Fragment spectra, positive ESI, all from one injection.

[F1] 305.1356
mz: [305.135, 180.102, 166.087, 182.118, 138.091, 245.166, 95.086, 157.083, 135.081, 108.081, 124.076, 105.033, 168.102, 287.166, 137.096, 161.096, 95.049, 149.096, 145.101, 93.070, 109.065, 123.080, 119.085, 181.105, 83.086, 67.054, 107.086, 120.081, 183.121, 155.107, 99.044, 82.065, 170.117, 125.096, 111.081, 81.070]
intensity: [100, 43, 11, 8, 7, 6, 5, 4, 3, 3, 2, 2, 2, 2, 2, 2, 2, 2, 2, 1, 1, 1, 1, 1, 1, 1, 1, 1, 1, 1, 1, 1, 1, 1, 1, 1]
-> Tentative composition C15H22NaO5+. The call may need more than this one scan. RT = 209 s

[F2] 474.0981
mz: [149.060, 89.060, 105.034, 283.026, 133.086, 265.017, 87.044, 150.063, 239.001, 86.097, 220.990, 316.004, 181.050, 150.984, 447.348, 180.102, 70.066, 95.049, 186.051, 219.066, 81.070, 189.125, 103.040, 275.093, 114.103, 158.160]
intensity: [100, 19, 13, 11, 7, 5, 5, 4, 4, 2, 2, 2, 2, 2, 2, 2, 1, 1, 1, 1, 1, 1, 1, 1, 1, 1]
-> By mass alone: 133.086 C6H13O3+, 89.060 C4H9O2+, 87.044 C4H7O2+. RT = 206 s

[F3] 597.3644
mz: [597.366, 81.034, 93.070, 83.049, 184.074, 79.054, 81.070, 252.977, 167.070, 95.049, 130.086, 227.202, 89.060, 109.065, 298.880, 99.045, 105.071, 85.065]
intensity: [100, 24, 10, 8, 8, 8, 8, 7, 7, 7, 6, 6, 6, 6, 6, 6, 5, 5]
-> By mass alone: 109.065 C7H9O+, 99.045 C5H7O2+, 95.049 C6H7O+, 93.070 C7H9+, 89.060 C4H9O2+, 85.065 C5H9O+, 83.049 C5H7O+, 81.070 C6H9+, 81.034 C5H5O+, 79.054 C6H7+. RT = 209 s

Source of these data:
Organism or sample type: Homo sapiens
Instrument: Q Exactive
Preparation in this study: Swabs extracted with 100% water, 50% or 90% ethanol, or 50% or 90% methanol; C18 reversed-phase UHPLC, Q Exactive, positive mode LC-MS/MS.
Method: C18 RP-UHPLC Q Exactive positive
Material: feces
Extract: 50% methanol
Swab type: S2
Dataset: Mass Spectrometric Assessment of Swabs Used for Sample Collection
